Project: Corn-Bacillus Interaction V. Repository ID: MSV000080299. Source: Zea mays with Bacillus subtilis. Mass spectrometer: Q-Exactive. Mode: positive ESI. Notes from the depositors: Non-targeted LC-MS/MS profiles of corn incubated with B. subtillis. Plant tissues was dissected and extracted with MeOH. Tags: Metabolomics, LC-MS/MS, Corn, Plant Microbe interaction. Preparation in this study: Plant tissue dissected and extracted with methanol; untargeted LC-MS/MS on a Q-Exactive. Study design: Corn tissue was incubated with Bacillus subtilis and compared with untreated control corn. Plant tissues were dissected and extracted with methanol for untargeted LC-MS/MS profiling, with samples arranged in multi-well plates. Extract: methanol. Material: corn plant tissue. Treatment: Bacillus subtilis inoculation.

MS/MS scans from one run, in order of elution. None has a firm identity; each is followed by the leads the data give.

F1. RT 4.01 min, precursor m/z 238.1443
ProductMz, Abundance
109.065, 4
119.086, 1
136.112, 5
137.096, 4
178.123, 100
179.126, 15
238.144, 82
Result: Fragment formulas: 178.123 C11H16NO+, 136.112 C9H14N+. Likely formula C13H19NO3 ([M+H]+, ion C13H20NO3+). Confidence 0.77.

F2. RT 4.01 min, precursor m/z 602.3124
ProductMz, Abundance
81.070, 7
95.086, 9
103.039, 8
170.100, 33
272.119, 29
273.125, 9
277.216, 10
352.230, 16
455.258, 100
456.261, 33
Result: Tentative composition C28H48N3O9S+. Another ion of the same compound would help confirm this. Confidence 0.62.

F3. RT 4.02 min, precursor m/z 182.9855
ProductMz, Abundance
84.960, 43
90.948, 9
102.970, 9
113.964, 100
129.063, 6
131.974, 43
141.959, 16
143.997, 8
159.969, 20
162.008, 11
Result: Likely inorganic or metal-containing ion. Confidence 0.80.

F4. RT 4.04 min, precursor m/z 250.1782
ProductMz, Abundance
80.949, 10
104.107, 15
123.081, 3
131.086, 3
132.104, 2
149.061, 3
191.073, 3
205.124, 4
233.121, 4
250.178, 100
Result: Ion formula C13H25NNaO2+; adduct and structure open. Another ion of the same compound would help confirm this.

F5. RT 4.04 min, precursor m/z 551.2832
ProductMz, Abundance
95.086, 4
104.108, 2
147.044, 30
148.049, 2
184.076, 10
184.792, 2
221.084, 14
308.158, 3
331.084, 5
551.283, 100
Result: Small ions: 104.108 C5H14NO+, 95.086 C7H11+.

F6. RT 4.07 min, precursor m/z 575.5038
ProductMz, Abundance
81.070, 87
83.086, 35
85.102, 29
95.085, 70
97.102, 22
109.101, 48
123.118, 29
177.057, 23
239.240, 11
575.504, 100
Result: Likely formula C37H68O5 ([M+H-H2O]+, ion C37H67O4+). Class: Glycerolipids. A better scan would help confirm this. Confidence 0.89.

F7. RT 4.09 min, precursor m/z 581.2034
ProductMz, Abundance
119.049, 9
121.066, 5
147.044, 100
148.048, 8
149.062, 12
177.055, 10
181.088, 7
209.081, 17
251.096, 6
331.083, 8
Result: Tentative composition C31H33O11+. Confidence 0.51.

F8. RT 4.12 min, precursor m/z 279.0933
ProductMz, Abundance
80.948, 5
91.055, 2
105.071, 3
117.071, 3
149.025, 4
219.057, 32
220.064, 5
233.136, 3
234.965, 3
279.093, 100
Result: Tentative composition C18H16OP+.

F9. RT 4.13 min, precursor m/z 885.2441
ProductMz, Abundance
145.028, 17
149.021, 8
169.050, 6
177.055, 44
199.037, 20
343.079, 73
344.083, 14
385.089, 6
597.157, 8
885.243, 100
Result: Main product ions: 343.079 C16H16NaO7+, 199.037 C10H8NaO3+, 177.055 C10H9O3+, 145.028 C9H5O2+. [M+Na]+ of C40H46O21; a weak lead is COc1cc(C=CC(=O)OCC2OC(COC(C)=O)(OC3OC(COC(C)=O)C(O)C(OC(C)=O)C3OC(C)=O)C(OC(=O)C=Cc3ccc(O)c(OC)c3)C2O)ccc1O or something close to it. Class: Carboxylic acids and derivatives. Confidence 0.53.
Candidates for C40H46O21 [M+Na]+, with the chance of each: COc1cc(C=CC(=O)OCC2OC(COC(C)=O)(OC3OC(COC(C)=O)C(OC(C)=O)C(O)C3OC(C)=O)C(OC(=O)C=Cc3ccc(O)c(OC)c3)C2O)ccc1O: 0.30; COc1cc(C=CC(=O)OCC2OC(COC(C)=O)(OC3OC(COC(C)=O)C(O)C(OC(C)=O)C3OC(C)=O)C(OC(=O)C=Cc3ccc(O)c(OC)c3)C2O)ccc1O: 0.19; COc1cc(C=CC(=O)OCC2OC(COC(C)=O)(OC3OC(COC(C)=O)C(OC(C)=O)C(OC(C)=O)C3O)C(OC(=O)C=Cc3ccc(O)c(OC)c3)C2O)ccc1O: 0.12; COc1cc(C=CC(=O)OCC2OC(CO)(OC3OC(COC(C)=O)C(OC(C)=O)C(OC(C)=O)C3OC(C)=O)C(OC(=O)C=Cc3ccc(O)c(OC)c3)C2O)ccc1O: 0.06; not listed: 0.33

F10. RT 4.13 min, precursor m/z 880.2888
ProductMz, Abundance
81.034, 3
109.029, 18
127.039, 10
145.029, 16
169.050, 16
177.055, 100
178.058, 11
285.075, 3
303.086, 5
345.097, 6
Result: Fragments: 345.097 C18H17O7+, 177.055 C10H9O3+, 169.050 C8H9O4+, 145.029 C9H5O2+, 127.039 C6H7O3+, 109.029 C6H5O2+. [M+NH4]+ of C40H46O21; a weak lead is COc1cc(C=CC(=O)OCC2OC(COC(C)=O)(OC3OC(COC(C)=O)C(O)C(OC(C)=O)C3OC(C)=O)C(OC(=O)C=Cc3ccc(O)c(OC)c3)C2O)ccc1O or something close to it. Class: Carboxylic acids and derivatives. Confidence 0.53.
Candidates for C40H46O21 [M+NH4]+, with the chance of each: COc1cc(C=CC(=O)OCC2OC(COC(C)=O)(OC3OC(COC(C)=O)C(OC(C)=O)C(O)C3OC(C)=O)C(OC(=O)C=Cc3ccc(O)c(OC)c3)C2O)ccc1O: 0.30; COc1cc(C=CC(=O)OCC2OC(COC(C)=O)(OC3OC(COC(C)=O)C(O)C(OC(C)=O)C3OC(C)=O)C(OC(=O)C=Cc3ccc(O)c(OC)c3)C2O)ccc1O: 0.19; COc1cc(C=CC(=O)OCC2OC(COC(C)=O)(OC3OC(COC(C)=O)C(OC(C)=O)C(OC(C)=O)C3O)C(OC(=O)C=Cc3ccc(O)c(OC)c3)C2O)ccc1O: 0.09; not listed: 0.42

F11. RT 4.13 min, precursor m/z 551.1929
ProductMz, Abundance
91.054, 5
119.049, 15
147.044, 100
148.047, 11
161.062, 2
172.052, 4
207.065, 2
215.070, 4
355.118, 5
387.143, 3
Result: Tentative composition C30H31O10+. Another ion of the same compound would help confirm this. Confidence 0.75.

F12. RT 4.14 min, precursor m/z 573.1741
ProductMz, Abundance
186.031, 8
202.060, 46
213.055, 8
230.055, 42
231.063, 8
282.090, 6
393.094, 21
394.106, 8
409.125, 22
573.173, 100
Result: Likely formula C30H30O10 ([M+Na]+, ion C30H30NaO10+). Confidence 0.71.

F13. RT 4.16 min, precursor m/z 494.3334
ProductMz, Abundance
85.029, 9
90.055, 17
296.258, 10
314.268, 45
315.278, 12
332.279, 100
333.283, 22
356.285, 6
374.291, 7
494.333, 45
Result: Assigned ions: 332.279 C18H38NO4+, 314.268 C18H36NO3+, 296.258 C18H34NO2+, 90.055 C3H8NO2+. Likely formula C24H47NO9 ([M+H]+, ion C24H48NO9+). Confidence 0.85.

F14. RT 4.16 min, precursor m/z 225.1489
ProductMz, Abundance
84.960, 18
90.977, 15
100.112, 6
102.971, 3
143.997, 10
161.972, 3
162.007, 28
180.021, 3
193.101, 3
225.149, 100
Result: Tentative composition C13H21O3+. A better scan would help confirm this.

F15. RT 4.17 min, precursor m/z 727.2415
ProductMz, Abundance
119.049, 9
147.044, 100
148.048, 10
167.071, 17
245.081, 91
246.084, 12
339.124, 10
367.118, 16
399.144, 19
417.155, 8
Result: Likely formula C40H38O13 ([M+H]+, ion C40H39O13+). Confidence 0.74.
Candidates for C40H38O13 [M+H]+, with the chance of each: COc1cc(C2OC(c3cc(OC)c(O)c(OC)c3)C(COC(=O)C=Cc3ccc(O)cc3)C2COC(=O)C=Cc2ccc(O)cc2)cc(C=O)c1O: 0.10; not listed: 0.90

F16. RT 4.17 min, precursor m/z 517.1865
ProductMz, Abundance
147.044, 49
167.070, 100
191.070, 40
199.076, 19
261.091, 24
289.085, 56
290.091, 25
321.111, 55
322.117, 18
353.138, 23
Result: Likely formula C30H28O8 ([M+H]+, ion C30H29O8+). Confidence 0.79.

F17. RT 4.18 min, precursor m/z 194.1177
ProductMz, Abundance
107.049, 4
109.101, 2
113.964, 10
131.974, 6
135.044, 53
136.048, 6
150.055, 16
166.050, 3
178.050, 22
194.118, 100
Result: Likely formula C11H15NO2 ([M+H]+, ion C11H16NO2+). Confidence 0.73.

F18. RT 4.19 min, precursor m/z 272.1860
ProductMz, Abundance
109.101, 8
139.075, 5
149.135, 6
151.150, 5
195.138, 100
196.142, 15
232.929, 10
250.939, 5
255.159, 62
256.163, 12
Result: Likely formula C14H22O4 ([M+NH4]+, ion C14H26NO4+). A better scan would help confirm this. Confidence 0.90.

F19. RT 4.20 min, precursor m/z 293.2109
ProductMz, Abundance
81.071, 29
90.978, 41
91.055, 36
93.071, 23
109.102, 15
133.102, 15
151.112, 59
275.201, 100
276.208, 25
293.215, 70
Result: Losses from the precursor: H2O to 275.201. Small ions: 151.112 C10H15O+, 91.055 C7H7+.

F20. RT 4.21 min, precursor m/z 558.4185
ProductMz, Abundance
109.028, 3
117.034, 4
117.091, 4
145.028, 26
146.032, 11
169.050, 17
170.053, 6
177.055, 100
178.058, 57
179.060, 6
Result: Fragment formulas: 177.055 C10H9O3+, 169.050 C8H9O4+, 145.028 C9H5O2+, 117.091 C6H13O2+. [M+NH4]+ of C27H56O10; best candidate, uncertain: PPG (9), CC(O)COC(C)COC(C)COC(C)COC(C)COC(C)COC(C)COC(C)COC(C)CO. Confidence 0.53.
Candidates for C27H56O10 [M+NH4]+, with the chance of each: PPG (9), CC(O)COC(C)COC(C)COC(C)COC(C)COC(C)COC(C)COC(C)COC(C)CO: 0.53; not listed: 0.47

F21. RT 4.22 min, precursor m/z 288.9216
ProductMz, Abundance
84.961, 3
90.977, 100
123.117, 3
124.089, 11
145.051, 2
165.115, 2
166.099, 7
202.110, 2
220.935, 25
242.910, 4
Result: Likely inorganic or metal-containing ion. Confidence 0.80.

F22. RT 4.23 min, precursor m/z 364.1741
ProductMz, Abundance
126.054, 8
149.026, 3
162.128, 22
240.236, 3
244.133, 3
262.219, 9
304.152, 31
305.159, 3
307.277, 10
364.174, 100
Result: Tentative composition C17H27NNaO6+. Confidence 0.71.

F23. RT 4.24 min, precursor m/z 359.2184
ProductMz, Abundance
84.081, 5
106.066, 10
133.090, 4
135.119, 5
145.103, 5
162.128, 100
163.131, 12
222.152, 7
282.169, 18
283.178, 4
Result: Tentative composition C17H31N2O6+. Another ion of the same compound would help confirm this. Confidence 0.70.

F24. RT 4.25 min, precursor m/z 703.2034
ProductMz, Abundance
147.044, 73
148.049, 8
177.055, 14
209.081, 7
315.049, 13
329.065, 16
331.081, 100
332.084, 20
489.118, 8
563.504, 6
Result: Tentative composition C37H35O14+. Confidence 0.51.

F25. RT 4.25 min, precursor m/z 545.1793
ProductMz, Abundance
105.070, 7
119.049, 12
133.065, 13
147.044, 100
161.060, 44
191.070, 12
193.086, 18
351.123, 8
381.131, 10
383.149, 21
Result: Likely formula C29H30O9 ([M+Na]+, ion C29H30NaO9+). A better scan would help confirm this. Confidence 0.73.

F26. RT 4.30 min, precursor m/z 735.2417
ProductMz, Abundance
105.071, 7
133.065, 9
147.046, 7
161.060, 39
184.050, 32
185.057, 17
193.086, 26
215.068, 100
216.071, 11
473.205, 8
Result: Tentative composition C40H40NaO12+. Confidence 0.89.
Candidates for C20H20O6 [2M+Na]+, with the chance of each: Sinapyl p-coumarate, COc1cc(C=CCOC(=O)C=Cc2ccc(O)cc2)cc(OC)c1O: 0.30; not listed: 0.70

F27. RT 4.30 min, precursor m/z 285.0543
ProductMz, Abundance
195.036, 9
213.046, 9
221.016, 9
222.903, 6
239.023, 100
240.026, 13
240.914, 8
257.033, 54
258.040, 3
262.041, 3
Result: Likely metal adduct ion. Confidence 0.52.

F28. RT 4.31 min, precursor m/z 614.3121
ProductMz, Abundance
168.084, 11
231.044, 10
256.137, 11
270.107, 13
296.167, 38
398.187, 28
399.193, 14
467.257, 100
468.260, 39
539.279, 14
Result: Likely formula C29H47N3O9S ([M+H]+, ion C29H48N3O9S+). Another ion of the same compound would help confirm this. Confidence 0.71.

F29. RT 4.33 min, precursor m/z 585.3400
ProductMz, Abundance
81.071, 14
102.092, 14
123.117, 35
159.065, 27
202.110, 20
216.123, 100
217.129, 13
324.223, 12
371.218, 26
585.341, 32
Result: Tentative composition C29H49N2O10+. Confidence 0.58.

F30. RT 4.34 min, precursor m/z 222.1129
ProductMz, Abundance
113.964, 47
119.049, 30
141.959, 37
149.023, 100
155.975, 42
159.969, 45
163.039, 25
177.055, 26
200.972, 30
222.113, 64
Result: Ion formula C12H16NO3+; adduct and structure open. A better scan would help confirm this.

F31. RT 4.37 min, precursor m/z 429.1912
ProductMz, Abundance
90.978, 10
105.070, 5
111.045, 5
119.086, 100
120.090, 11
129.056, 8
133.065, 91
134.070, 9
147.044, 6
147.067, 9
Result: Peaks explained: 147.044 C9H7O2+, 133.065 C9H9O+, 119.086 C9H11+, 111.045 C6H7O2+. Tentative composition C24H29O7+. Confidence 0.88.

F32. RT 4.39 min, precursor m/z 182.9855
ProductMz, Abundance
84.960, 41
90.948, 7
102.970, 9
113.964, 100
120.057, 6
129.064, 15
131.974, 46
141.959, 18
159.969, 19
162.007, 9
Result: Likely inorganic or metal-containing ion. Confidence 0.80.

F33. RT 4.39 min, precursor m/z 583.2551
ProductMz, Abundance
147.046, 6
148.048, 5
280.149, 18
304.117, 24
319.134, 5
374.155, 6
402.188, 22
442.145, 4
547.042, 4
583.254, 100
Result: Tentative composition C30H40NaO10+. A better scan would help confirm this.

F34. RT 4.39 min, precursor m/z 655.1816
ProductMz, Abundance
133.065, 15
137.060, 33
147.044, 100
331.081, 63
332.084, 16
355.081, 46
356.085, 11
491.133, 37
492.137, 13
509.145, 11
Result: Likely formula C36H30O12 ([M+H]+, ion C36H31O12+). Confidence 0.72.
